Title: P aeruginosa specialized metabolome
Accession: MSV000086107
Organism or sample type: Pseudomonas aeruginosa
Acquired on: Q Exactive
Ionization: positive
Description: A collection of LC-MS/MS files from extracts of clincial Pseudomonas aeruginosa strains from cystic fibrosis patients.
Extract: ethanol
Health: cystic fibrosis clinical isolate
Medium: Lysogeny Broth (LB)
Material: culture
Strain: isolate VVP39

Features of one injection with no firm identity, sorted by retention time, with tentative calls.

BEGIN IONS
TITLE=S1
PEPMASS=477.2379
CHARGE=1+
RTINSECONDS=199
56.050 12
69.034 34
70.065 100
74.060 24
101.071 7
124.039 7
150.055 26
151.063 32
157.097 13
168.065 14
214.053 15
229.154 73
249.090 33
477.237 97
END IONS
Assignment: Composition C20H37N4O7S+; not identified further. A better scan would help confirm this.
Assigned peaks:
477.237 precursor
229.154 C11H21N2O3+
214.053 C9H12NO3S+
168.065 C8H10NO3+
157.097 C7H13N2O2+
151.063 C8H9NO2+•
150.055 C8H8NO2+
124.039 C6H6NO2+
101.071 C4H9N2O+
74.060 C3H8NO+
70.065 C4H8N+
69.034 C4H5O+
56.050 C3H6N+

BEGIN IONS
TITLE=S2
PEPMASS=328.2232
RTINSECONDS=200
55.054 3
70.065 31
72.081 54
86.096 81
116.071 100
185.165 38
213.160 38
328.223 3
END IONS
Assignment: Tentatively Leu-Val-Pro, CC(C)CC(N)C(=O)NC(C(=O)N1CCCC1C(=O)O)C(C)C or a related isomer (C16H29N3O4, [M+H]+).
Ranked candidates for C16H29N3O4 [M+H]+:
Ile-Val-Pro, CCC(C)C(N)C(=O)NC(C(=O)N1CCCC1C(=O)O)C(C)C: 0.10
Val-Ile-Pro, CCC(C)C(NC(=O)C(N)C(C)C)C(=O)N1CCCC1C(=O)O: 0.08
Leu-Val-Pro, CC(C)CC(N)C(=O)NC(C(=O)N1CCCC1C(=O)O)C(C)C: 0.06
Val-Leu-Pro, CC(C)CC(NC(=O)C(N)C(C)C)C(=O)N1CCCC1C(=O)O: 0.04
other: 0.72
Assigned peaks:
328.223 precursor
213.160 C11H21N2O2+ loss of C5H9NO2
185.165 C10H21N2O+ loss of C6H9NO3
116.071 C5H10NO2+
86.096 C5H12N+
72.081 C4H10N+
70.065 C4H8N+

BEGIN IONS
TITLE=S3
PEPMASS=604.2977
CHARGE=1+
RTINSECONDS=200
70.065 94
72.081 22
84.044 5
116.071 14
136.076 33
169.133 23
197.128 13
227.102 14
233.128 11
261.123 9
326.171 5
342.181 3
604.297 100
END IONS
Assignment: [M+H]+ of C29H41N5O9; probably beta-casochemotide-1, CC(C)C(NC(=O)C1CCCN1C(=O)C(N)Cc1ccc(O)cc1)C(=O)NC(CCC(=O)O)C(=O)N1CCCC1C(=O)O or a near isomer.
Ranked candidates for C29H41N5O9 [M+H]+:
beta-casochemotide-1, CC(C)C(NC(=O)C1CCCN1C(=O)C(N)Cc1ccc(O)cc1)C(=O)NC(CCC(=O)O)C(=O)N1CCCC1C(=O)O: 0.77
other: 0.23
Assigned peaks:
604.297 precursor
326.171 C15H24N3O5+
261.123 C14H17N2O3+
233.128 C13H17N2O2+
227.102 C10H15N2O4+
197.128 C10H17N2O2+
169.133 C9H17N2O+
136.076 C8H10NO+
116.071 C5H10NO2+
84.044 C4H6NO+
72.081 C4H10N+
70.065 C4H8N+

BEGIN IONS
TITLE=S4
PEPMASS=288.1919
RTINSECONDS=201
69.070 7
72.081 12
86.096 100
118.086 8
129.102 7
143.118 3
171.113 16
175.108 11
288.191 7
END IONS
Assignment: Tentatively Ile-Gly-Val, CCC(C)C(N)C(=O)NCC(=O)NC(C(=O)O)C(C)C or a related isomer (C13H25N3O4, [M+H]+). Likely class: Polypeptides.
Ranked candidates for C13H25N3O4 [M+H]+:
Ile-Gly-Val, CCC(C)C(N)C(=O)NCC(=O)NC(C(=O)O)C(C)C: 0.57
Leu-Gly-Val, CC(C)CC(N)C(=O)NCC(=O)NC(C(=O)O)C(C)C: 0.06
other: 0.37
Assigned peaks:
288.191 precursor
175.108 C7H15N2O3+ loss of C6H11NO
171.113 C8H15N2O2+ loss of C5H11NO2
129.102 C6H13N2O+ loss of C7H13NO3
118.086 C5H12NO2+ loss of C8H14N2O2
86.096 C5H12N+
72.081 C4H10N+
69.070 C5H9+

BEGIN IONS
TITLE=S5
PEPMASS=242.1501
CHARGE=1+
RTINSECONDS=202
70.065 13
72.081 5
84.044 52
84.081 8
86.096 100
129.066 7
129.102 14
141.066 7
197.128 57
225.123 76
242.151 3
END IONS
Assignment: Tentatively CC(C)CC1NC(=O)C(CCC(N)=O)NC1=O or a related isomer (C11H19N3O3, [M+H]+).
Ranked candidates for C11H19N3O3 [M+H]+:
CC(C)CC1NC(=O)C(CCC(N)=O)NC1=O: 0.63
3-(5-butan-2-yl-3,6-dioxopiperazin-2-yl)propanamide, CCC(C)C1NC(=O)C(CCC(N)=O)NC1=O (in silico): 0.03
other: 0.34
Assigned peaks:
242.151 precursor
225.123 C11H17N2O3+ loss of NH3
197.128 C10H17N2O2+ loss of CH3NO
141.066 C6H9N2O2+ loss of C5H11NO
129.102 C6H13N2O+ loss of C5H7NO2
129.066 C5H9N2O2+ loss of C6H11NO
86.096 C5H12N+ loss of C6H8N2O3
84.081 C5H10N+ loss of C6H10N2O3
84.044 C4H6NO+ loss of C7H14N2O2
72.081 C4H10N+ loss of C7H10N2O3
70.065 C4H8N+ loss of C7H12N2O3

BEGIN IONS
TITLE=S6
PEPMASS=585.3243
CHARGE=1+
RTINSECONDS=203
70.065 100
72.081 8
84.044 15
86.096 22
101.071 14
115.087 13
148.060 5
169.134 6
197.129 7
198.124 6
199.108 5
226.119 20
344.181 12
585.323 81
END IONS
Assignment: Tentatively CC(C)CC(NC(=O)C(CCC(N)=O)NC(=O)C1CCCN1C(=O)C(N)C(C)C)C(=O)NC(CCC(=O)O)C(=O)O or a related isomer (C26H44N6O9, [M+H]+). Likely class: Polypeptides.
Ranked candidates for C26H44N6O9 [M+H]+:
CC(C)CC(NC(=O)C(CCC(N)=O)NC(=O)C1CCCN1C(=O)C(N)C(C)C)C(=O)NC(CCC(=O)O)C(=O)O: 0.36
other: 0.64
Assigned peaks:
585.323 precursor
344.181 C15H26N3O6+
226.119 C10H16N3O3+
199.108 C9H15N2O3+
198.124 C9H16N3O2+
197.129 C10H17N2O2+
169.134 C9H17N2O+
148.060 C5H10NO4+
115.087 C5H11N2O+
101.071 C4H9N2O+
86.096 C5H12N+
84.044 C4H6NO+
72.081 C4H10N+
70.065 C4H8N+

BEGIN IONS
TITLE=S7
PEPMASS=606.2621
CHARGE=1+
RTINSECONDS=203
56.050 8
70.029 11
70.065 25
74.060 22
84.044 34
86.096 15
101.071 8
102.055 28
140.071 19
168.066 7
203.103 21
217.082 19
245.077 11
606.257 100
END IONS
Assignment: Formula candidates: C24H40N5O13+ (100% of fragment height). The first would be C24H39N5O13 as [M+H]+. If C24H40N5O13+: peaks explained: 245.077 C9H13N2O6+, 217.082 C8H13N2O5+, 203.103 C8H15N2O4+, 168.066 C8H10NO3+, 140.071 C7H10NO2+, 102.055 C4H8NO2+, 101.071 C4H9N2O+, 86.096 C5H12N+, 84.044 C4H6NO+, 74.060 C3H8NO+, 70.065 C4H8N+, 70.029 C3H4NO+, 56.050 C3H6N+.

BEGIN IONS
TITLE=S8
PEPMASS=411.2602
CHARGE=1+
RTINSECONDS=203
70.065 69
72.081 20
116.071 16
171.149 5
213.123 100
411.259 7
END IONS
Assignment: [M+H]+ of C20H34N4O5; probably CC(C)C(N)C(=O)NC(C(=O)N1CCCC1C(=O)N1CCCC1C(=O)O)C(C)C or a near isomer.
Ranked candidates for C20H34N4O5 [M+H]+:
CC(C)C(N)C(=O)NC(C(=O)N1CCCC1C(=O)N1CCCC1C(=O)O)C(C)C: 0.76
other: 0.24
Assigned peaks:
411.259 precursor
213.123 C10H17N2O3+ loss of C10H18N2O2
171.149 C9H19N2O+
116.071 C5H10NO2+
72.081 C4H10N+
70.065 C4H8N+

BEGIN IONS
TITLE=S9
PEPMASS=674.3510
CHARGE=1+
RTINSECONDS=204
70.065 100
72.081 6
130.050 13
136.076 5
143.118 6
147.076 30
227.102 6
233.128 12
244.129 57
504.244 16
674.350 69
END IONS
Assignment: Tentatively CC(N)C(=O)NC(C(=O)N1CCCC1C(=O)NC(Cc1ccc(O)cc1)C(=O)N1CCCC1C(=O)NC(CCC(N)=O)C(=O)O)C(C)C or a related isomer (C32H47N7O9, [M+H]+).
Ranked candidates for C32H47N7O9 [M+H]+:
CC(N)C(=O)NC(C(=O)N1CCCC1C(=O)NC(Cc1ccc(O)cc1)C(=O)N1CCCC1C(=O)NC(CCC(N)=O)C(=O)O)C(C)C: 0.56
other: 0.44
Assigned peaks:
674.350 precursor
504.244 C24H34N5O7+ loss of C8H14N2O2
244.129 C10H18N3O4+
233.128 C13H17N2O2+
227.102 C10H15N2O4+
147.076 C5H11N2O3+
143.118 C7H15N2O+
136.076 C8H10NO+
130.050 C5H8NO3+
72.081 C4H10N+
70.065 C4H8N+

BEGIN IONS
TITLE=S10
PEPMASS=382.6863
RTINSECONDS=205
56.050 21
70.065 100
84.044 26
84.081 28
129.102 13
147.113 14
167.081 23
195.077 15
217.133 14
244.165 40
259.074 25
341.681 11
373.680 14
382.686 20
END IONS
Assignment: Small ions: 167.081 C8H11N2O2+, 147.113 C6H15N2O2+, 129.102 C6H13N2O+, 84.081 C5H10N+, 84.044 C4H6NO+, 70.065 C4H8N+, 56.050 C3H6N+.

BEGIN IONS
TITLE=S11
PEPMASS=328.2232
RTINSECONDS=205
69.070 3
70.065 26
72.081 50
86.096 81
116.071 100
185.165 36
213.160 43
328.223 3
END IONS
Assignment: Tentatively Leu-Val-Pro, CC(C)CC(N)C(=O)NC(C(=O)N1CCCC1C(=O)O)C(C)C or a related isomer (C16H29N3O4, [M+H]+).
Ranked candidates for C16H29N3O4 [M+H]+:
Ile-Val-Pro, CCC(C)C(N)C(=O)NC(C(=O)N1CCCC1C(=O)O)C(C)C: 0.10
Val-Ile-Pro, CCC(C)C(NC(=O)C(N)C(C)C)C(=O)N1CCCC1C(=O)O: 0.08
Leu-Val-Pro, CC(C)CC(N)C(=O)NC(C(=O)N1CCCC1C(=O)O)C(C)C: 0.06
Val-Leu-Pro, CC(C)CC(NC(=O)C(N)C(C)C)C(=O)N1CCCC1C(=O)O: 0.04
other: 0.72
Assigned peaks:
328.223 precursor
213.160 C11H21N2O2+ loss of C5H9NO2
185.165 C10H21N2O+ loss of C6H9NO3
116.071 C5H10NO2+
86.096 C5H12N+
72.081 C4H10N+
70.065 C4H8N+

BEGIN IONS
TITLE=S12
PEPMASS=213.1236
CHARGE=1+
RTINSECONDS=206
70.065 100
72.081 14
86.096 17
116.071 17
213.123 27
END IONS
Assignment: Tentatively Pro-Pro, O=C(O)C1CCCN1C(=O)C1CCCN1 or a related isomer (C10H16N2O3, [M+H]+).
Ranked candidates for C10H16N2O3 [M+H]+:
Pro-Pro, O=C(O)C1CCCN1C(=O)C1CCCN1: 0.60
other: 0.40
Assigned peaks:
213.123 precursor
116.071 C5H10NO2+ loss of C5H7NO
86.096 C5H12N+ loss of C5H5NO3
72.081 C4H10N+ loss of C6H7NO3
70.065 C4H8N+ loss of C6H9NO3

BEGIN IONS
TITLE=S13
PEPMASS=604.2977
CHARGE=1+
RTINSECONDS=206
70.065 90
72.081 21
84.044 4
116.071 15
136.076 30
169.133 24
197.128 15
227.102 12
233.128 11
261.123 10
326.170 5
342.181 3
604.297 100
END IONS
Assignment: [M+H]+ of C29H41N5O9; probably beta-casochemotide-1, CC(C)C(NC(=O)C1CCCN1C(=O)C(N)Cc1ccc(O)cc1)C(=O)NC(CCC(=O)O)C(=O)N1CCCC1C(=O)O or a near isomer.
Ranked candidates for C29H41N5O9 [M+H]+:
beta-casochemotide-1, CC(C)C(NC(=O)C1CCCN1C(=O)C(N)Cc1ccc(O)cc1)C(=O)NC(CCC(=O)O)C(=O)N1CCCC1C(=O)O: 0.77
other: 0.23
Assigned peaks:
604.297 precursor
326.170 C15H24N3O5+
261.123 C14H17N2O3+
233.128 C13H17N2O2+
227.102 C10H15N2O4+
197.128 C10H17N2O2+
169.133 C9H17N2O+
136.076 C8H10NO+
116.071 C5H10NO2+
84.044 C4H6NO+
72.081 C4H10N+
70.065 C4H8N+

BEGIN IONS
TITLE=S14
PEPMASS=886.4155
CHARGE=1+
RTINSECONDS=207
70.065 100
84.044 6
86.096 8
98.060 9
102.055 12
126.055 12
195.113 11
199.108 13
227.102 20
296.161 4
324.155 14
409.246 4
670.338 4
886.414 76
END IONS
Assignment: Small ions: 126.055 C6H8NO2+, 102.055 C4H8NO2+, 98.060 C5H8NO+, 86.096 C5H12N+, 84.044 C4H6NO+, 70.065 C4H8N+.

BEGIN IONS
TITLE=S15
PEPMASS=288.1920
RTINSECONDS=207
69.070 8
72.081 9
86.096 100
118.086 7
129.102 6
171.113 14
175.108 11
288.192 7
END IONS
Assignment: Tentatively Ile-Gly-Val, CCC(C)C(N)C(=O)NCC(=O)NC(C(=O)O)C(C)C or a related isomer (C13H25N3O4, [M+H]+).
Ranked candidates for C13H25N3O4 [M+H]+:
Ile-Gly-Val, CCC(C)C(N)C(=O)NCC(=O)NC(C(=O)O)C(C)C: 0.57
Leu-Gly-Val, CC(C)CC(N)C(=O)NCC(=O)NC(C(=O)O)C(C)C: 0.06
other: 0.37
Assigned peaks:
288.192 precursor
175.108 C7H15N2O3+ loss of C6H11NO
171.113 C8H15N2O2+ loss of C5H11NO2
129.102 C6H13N2O+ loss of C7H13NO3
118.086 C5H12NO2+ loss of C8H14N2O2
86.096 C5H12N+
72.081 C4H10N+
69.070 C5H9+

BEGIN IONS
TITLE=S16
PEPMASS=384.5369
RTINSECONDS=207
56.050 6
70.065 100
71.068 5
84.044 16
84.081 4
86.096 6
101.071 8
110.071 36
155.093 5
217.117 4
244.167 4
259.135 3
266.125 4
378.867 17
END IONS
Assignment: Small ions: 155.093 C6H11N4O+, 110.071 C5H8N3+, 101.071 C4H9N2O+, 86.096 C5H12N+, 84.044 C4H6NO+, 70.065 C4H8N+, 56.050 C3H6N+.

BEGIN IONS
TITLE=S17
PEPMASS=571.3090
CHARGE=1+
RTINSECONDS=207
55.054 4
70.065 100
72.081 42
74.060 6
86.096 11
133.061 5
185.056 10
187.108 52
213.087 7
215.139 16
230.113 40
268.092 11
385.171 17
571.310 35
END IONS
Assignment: Ion formula probably C25H43N6O9+. The call may need more than this one scan.
Ranked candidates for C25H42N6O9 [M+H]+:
CC(C)C(NC(=O)C(NC(=O)C(NC(=O)C1CCCN1C(=O)C1CCCN1C(=O)CN)C(C)O)C(C)O)C(=O)O (in silico): 0.10
other: 0.90
Assigned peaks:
571.310 precursor
385.171 C16H25N4O7+ loss of C9H18N2O2
268.092 C11H14N3O5+
230.113 C9H16N3O4+
215.139 C10H19N2O3+
213.087 C9H13N2O4+
187.108 C8H15N2O3+
185.056 C7H9N2O4+
133.061 C4H9N2O3+
86.096 C5H12N+
74.060 C3H8NO+
72.081 C4H10N+
70.065 C4H8N+

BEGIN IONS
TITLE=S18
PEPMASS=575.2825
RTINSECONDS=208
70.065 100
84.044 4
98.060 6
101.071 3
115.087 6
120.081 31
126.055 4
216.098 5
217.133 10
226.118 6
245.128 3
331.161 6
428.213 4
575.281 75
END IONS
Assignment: [M+H]+ of C27H38N6O8; probably NC(=O)CCC(NC(=O)C1CCCN1C(=O)C1CCCN1C(=O)C(N)Cc1ccccc1)C(=O)NC(CO)C(=O)O or a near isomer. Likely class: Polypeptides.
Ranked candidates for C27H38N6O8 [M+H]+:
NC(=O)CCC(NC(=O)C1CCCN1C(=O)C1CCCN1C(=O)C(N)Cc1ccccc1)C(=O)NC(CO)C(=O)O: 0.73
other: 0.27
Assigned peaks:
575.281 precursor
331.161 C13H23N4O6+
226.118 C10H16N3O3+
217.133 C13H17N2O+
216.098 C8H14N3O4+
120.081 C8H10N+
115.087 C5H11N2O+
98.060 C5H8NO+
70.065 C4H8N+

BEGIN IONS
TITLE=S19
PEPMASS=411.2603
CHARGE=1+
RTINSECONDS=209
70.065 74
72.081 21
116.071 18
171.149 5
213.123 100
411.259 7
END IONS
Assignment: [M+H]+ of C20H34N4O5; probably CC(C)C(N)C(=O)NC(C(=O)N1CCCC1C(=O)N1CCCC1C(=O)O)C(C)C or a near isomer.
Ranked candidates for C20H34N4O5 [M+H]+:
CC(C)C(N)C(=O)NC(C(=O)N1CCCC1C(=O)N1CCCC1C(=O)O)C(C)C: 0.75
other: 0.25
Assigned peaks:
411.259 precursor
213.123 C10H17N2O3+ loss of C10H18N2O2
171.149 C9H19N2O+
116.071 C5H10NO2+
72.081 C4H10N+
70.065 C4H8N+

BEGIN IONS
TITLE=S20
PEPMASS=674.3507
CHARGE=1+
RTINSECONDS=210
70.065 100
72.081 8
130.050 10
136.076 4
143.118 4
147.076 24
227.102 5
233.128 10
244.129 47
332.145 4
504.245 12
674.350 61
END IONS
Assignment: Tentatively CC(N)C(=O)NC(C(=O)N1CCCC1C(=O)NC(Cc1ccc(O)cc1)C(=O)N1CCCC1C(=O)NC(CCC(N)=O)C(=O)O)C(C)C or a related isomer (C32H47N7O9, [M+H]+).
Ranked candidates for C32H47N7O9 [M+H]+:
CC(N)C(=O)NC(C(=O)N1CCCC1C(=O)NC(Cc1ccc(O)cc1)C(=O)N1CCCC1C(=O)NC(CCC(N)=O)C(=O)O)C(C)C: 0.56
other: 0.44
Assigned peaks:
674.350 precursor
504.245 C24H34N5O7+ loss of C8H14N2O2
332.145 C13H22N3O7+
244.129 C10H18N3O4+
233.128 C13H17N2O2+
227.102 C10H15N2O4+
147.076 C5H11N2O3+
143.118 C7H15N2O+
136.076 C8H10NO+
130.050 C5H8NO3+
72.081 C4H10N+
70.065 C4H8N+

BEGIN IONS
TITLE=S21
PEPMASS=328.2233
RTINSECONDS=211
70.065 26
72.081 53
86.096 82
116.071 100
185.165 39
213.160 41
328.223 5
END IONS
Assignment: Tentatively Leu-Val-Pro, CC(C)CC(N)C(=O)NC(C(=O)N1CCCC1C(=O)O)C(C)C or a related isomer (C16H29N3O4, [M+H]+). Likely class: Carboxylic acids and derivatives.
Ranked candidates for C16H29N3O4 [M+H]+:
Ile-Val-Pro, CCC(C)C(N)C(=O)NC(C(=O)N1CCCC1C(=O)O)C(C)C: 0.10
Val-Ile-Pro, CCC(C)C(NC(=O)C(N)C(C)C)C(=O)N1CCCC1C(=O)O: 0.08
Leu-Val-Pro, CC(C)CC(N)C(=O)NC(C(=O)N1CCCC1C(=O)O)C(C)C: 0.06
Val-Leu-Pro, CC(C)CC(NC(=O)C(N)C(C)C)C(=O)N1CCCC1C(=O)O: 0.04
other: 0.72
Assigned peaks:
328.223 precursor
213.160 C11H21N2O2+ loss of C5H9NO2
185.165 C10H21N2O+ loss of C6H9NO3
116.071 C5H10NO2+
86.096 C5H12N+
72.081 C4H10N+
70.065 C4H8N+

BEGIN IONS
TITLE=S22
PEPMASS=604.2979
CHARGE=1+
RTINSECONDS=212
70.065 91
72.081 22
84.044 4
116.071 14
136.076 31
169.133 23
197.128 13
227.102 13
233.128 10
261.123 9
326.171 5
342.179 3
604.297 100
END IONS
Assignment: [M+H]+ of C29H41N5O9; probably beta-casochemotide-1, CC(C)C(NC(=O)C1CCCN1C(=O)C(N)Cc1ccc(O)cc1)C(=O)NC(CCC(=O)O)C(=O)N1CCCC1C(=O)O or a near isomer.
Ranked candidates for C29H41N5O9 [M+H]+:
beta-casochemotide-1, CC(C)C(NC(=O)C1CCCN1C(=O)C(N)Cc1ccc(O)cc1)C(=O)NC(CCC(=O)O)C(=O)N1CCCC1C(=O)O: 0.77
other: 0.23
Assigned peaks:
604.297 precursor
326.171 C15H24N3O5+
261.123 C14H17N2O3+
233.128 C13H17N2O2+
227.102 C10H15N2O4+
197.128 C10H17N2O2+
169.133 C9H17N2O+
136.076 C8H10NO+
116.071 C5H10NO2+
84.044 C4H6NO+
72.081 C4H10N+
70.065 C4H8N+

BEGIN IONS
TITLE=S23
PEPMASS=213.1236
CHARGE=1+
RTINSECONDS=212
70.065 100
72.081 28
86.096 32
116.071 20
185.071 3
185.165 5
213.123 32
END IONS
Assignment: Tentatively Pro-Pro, O=C(O)C1CCCN1C(=O)C1CCCN1 or a related isomer (C10H16N2O3, [M+H]+).
Ranked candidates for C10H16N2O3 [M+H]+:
Pro-Pro, O=C(O)C1CCCN1C(=O)C1CCCN1: 0.64
other: 0.36
Assigned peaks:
213.123 precursor
116.071 C5H10NO2+ loss of C5H7NO
86.096 C5H12N+ loss of C5H5NO3
72.081 C4H10N+ loss of C6H7NO3
70.065 C4H8N+ loss of C6H9NO3

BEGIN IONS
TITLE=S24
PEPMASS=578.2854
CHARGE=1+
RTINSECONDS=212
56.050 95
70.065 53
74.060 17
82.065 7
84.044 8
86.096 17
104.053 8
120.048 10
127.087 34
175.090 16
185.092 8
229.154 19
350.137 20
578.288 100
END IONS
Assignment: Ion C24H44N5O9S+, likely [M+H]+ of C24H43N5O9S; structure open. A better scan would help confirm this.
Ranked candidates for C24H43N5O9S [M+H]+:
CC(C)CC(NC(=O)C1CCCN1C(=O)C(CCS(C)=O)NC(=O)C(NC(=O)C(N)C(C)O)C(C)O)C(=O)O (in silico): 0.09
CCC(C)C(NC(=O)C1CCCN1C(=O)C(CCS(C)=O)NC(=O)C(NC(=O)C(N)C(C)O)C(C)O)C(=O)O (in silico): 0.03
other: 0.88
Assigned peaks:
578.288 precursor
350.137 C13H24N3O6S+
229.154 C11H21N2O3+
185.092 C8H13N2O3+
175.090 C7H15N2OS+
127.087 C6H11N2O+
120.048 C4H10NOS+
104.053 C4H10NS+
86.096 C5H12N+
84.044 C4H6NO+
82.065 C5H8N+
74.060 C3H8NO+
70.065 C4H8N+
56.050 C3H6N+

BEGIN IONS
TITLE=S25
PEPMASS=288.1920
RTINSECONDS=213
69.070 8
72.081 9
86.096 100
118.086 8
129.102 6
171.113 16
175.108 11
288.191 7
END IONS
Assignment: Tentatively Ile-Gly-Val, CCC(C)C(N)C(=O)NCC(=O)NC(C(=O)O)C(C)C or a related isomer (C13H25N3O4, [M+H]+).
Ranked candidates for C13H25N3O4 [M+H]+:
Ile-Gly-Val, CCC(C)C(N)C(=O)NCC(=O)NC(C(=O)O)C(C)C: 0.57
Leu-Gly-Val, CC(C)CC(N)C(=O)NCC(=O)NC(C(=O)O)C(C)C: 0.06
other: 0.37
Assigned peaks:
288.191 precursor
175.108 C7H15N2O3+ loss of C6H11NO
171.113 C8H15N2O2+ loss of C5H11NO2
129.102 C6H13N2O+ loss of C7H13NO3
118.086 C5H12NO2+ loss of C8H14N2O2
86.096 C5H12N+
72.081 C4H10N+
69.070 C5H9+

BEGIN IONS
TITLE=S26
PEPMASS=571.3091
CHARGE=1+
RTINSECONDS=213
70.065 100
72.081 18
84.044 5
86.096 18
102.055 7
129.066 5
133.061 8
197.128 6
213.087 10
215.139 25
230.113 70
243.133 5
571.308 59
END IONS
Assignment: Formula candidates: C25H43N6O9+ (98% of fragment height). The first would be C25H42N6O9 as [M+H]+. If C25H43N6O9+: main product ions: 243.133 C11H19N2O4+, 230.113 C9H16N3O4+, 215.139 C10H19N2O3+, 213.087 C9H13N2O4+, 197.128 C10H17N2O2+, 133.061 C4H9N2O3+, 129.066 C5H9N2O2+, 102.055 C4H8NO2+, 86.096 C5H12N+, 84.044 C4H6NO+, 72.081 C4H10N+, 70.065 C4H8N+.

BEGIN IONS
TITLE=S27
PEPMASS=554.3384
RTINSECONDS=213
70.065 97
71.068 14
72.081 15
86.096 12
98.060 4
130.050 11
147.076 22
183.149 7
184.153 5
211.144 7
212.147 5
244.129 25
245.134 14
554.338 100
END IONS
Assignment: Composition C26H45N6O7+; not identified further. What was isolated is the M+1 isotope of that ion.

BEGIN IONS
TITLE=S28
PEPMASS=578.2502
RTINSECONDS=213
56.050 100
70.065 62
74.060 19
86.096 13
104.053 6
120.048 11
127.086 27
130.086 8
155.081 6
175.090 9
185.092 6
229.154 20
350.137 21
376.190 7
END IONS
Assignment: Ion C23H40N5O10S+, likely [M+H]+ of C23H39N5O10S; structure open. A better scan would help confirm this.
Assigned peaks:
376.190 C16H30N3O5S+
350.137 C13H24N3O6S+
229.154 C11H21N2O3+
185.092 C8H13N2O3+
175.090 C7H15N2OS+
155.081 C7H11N2O2+
130.086 C6H12NO2+
127.086 C6H11N2O+
120.048 C4H10NOS+
104.053 C4H10NS+
86.096 C5H12N+
74.060 C3H8NO+
70.065 C4H8N+
56.050 C3H6N+

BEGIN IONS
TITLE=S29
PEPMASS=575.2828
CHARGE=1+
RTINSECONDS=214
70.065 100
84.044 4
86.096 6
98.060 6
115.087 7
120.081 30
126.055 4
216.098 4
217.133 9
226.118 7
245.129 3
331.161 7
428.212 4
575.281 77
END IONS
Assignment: [M+H]+ of C27H38N6O8; probably NC(=O)CCC(NC(=O)C1CCCN1C(=O)C1CCCN1C(=O)C(N)Cc1ccccc1)C(=O)NC(CO)C(=O)O or a near isomer. Likely class: Polypeptides.
Ranked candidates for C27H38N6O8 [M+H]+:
NC(=O)CCC(NC(=O)C1CCCN1C(=O)C1CCCN1C(=O)C(N)Cc1ccccc1)C(=O)NC(CO)C(=O)O: 0.73
other: 0.27
Assigned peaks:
575.281 precursor
331.161 C13H23N4O6+
226.118 C10H16N3O3+
217.133 C13H17N2O+
216.098 C8H14N3O4+
120.081 C8H10N+
115.087 C5H11N2O+
98.060 C5H8NO+
86.096 C5H12N+
70.065 C4H8N+
